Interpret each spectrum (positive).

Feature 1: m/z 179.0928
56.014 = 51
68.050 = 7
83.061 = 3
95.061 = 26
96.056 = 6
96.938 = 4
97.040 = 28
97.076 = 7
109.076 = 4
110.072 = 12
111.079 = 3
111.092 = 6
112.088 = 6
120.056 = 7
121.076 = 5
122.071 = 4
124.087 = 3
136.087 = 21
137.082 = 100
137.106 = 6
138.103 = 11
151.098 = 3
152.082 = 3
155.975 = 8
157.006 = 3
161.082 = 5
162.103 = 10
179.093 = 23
Small ions: 137.082 C6H9N4+, 136.087 C7H10N3+, 110.072 C5H8N3+, 97.040 C4H5N2O+, 95.061 C5H7N2+. Retention time: 658 s.

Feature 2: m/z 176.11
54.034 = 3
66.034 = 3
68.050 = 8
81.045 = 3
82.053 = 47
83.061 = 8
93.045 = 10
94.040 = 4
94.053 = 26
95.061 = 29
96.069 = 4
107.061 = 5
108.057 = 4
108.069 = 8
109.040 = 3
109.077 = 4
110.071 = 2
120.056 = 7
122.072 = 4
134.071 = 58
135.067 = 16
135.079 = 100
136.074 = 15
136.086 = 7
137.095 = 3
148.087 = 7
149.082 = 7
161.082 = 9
Unknown. Retention time: 658 s.

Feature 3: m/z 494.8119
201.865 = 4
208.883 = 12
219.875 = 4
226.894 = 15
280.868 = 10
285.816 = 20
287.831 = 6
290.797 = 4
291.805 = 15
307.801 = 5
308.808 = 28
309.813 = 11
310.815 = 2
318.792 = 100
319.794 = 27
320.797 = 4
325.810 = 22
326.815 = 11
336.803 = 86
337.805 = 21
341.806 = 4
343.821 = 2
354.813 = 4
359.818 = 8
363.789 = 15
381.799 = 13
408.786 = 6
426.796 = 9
Likely inorganic or metal-containing ion. Retention time: 659 s.

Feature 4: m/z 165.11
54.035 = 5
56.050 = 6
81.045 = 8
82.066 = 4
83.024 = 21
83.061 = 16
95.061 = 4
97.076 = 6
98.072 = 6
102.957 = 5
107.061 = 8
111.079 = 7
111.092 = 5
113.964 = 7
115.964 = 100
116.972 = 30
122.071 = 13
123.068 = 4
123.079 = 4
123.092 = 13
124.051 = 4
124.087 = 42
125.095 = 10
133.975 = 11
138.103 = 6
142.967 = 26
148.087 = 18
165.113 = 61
Small ions: 111.092 C6H11N2+, 98.072 C4H8N3+, 97.076 C5H9N2+, 83.061 C4H7N2+. Retention time: 660 s.

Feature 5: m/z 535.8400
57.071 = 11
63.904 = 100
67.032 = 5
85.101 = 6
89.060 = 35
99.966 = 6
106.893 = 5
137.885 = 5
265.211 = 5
Likely inorganic or metal-containing ion. This scan alone may not settle the call. Retention time: 660 s.

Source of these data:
Organism or sample type: Euphorbiaceae
Acquired on: Q-Exactive Plus
Preparation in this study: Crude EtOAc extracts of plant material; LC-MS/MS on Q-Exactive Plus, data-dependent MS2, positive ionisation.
Material: plant crude extract
Method: Q-Exactive Plus, ddMS2, positive mode
Setting: New Caledonia
Extract: ethyl acetate
Dataset: New Caledonian Euphorbiaceae part2
